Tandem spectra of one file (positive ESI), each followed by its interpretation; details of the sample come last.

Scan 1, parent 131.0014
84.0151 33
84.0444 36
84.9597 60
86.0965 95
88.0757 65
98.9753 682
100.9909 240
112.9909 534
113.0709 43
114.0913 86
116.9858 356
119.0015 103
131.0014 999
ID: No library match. No confident formula. Losses from the precursor: H2O to 112.9909, CH2O to 100.9909, CH4O to 98.9753. RT = 0.3 min

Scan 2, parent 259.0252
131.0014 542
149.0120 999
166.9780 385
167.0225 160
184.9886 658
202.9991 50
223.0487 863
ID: Likely metal adduct ion. RT = 0.3 min

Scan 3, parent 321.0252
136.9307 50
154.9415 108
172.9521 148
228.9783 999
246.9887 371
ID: Likely inorganic or metal-containing ion. RT = 0.3 min

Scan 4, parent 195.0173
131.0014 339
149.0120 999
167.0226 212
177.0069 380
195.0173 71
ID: Likely metal adduct ion. RT = 0.3 min

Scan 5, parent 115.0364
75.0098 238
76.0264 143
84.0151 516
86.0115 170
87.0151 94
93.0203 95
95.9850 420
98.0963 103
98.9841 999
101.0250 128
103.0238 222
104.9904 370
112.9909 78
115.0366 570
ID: Best ion formula, uncertain: C3H8NaO3+. This scan alone may not settle the call. Some main peaks are unassigned, so the spectrum may be mixed. RT = 0.3 min

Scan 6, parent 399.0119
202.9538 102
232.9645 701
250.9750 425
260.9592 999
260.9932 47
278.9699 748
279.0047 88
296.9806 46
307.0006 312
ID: Likely inorganic or metal-containing ion. RT = 0.4 min

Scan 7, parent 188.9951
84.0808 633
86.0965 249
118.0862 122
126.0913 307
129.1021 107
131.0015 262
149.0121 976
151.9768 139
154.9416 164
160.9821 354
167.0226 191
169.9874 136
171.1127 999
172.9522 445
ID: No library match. No confident formula. RT = 0.4 min

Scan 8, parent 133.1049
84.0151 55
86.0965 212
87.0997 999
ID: Composition C6H14NO2+; not identified further. What was isolated is the M+1 isotope of that ion. RT = 0.4 min

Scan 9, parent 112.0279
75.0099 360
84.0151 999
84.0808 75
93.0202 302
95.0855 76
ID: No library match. No confident formula. RT = 0.4 min

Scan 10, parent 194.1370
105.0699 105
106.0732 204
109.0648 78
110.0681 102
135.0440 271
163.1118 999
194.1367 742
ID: Composition C11H17N2O+; not identified further. What was isolated is the M+1 isotope of that ion. RT = 2.5 min

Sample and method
Organism: Homo sapiens
MS platform: Q Exactive
Preparation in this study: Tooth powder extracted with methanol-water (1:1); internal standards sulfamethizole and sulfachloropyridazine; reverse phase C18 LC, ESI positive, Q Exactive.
Clinical group: no disease reported
Material: tooth powder
Extract: methanol-water (1:1)
Method: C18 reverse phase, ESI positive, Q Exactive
Study: phase2 1000 teeth
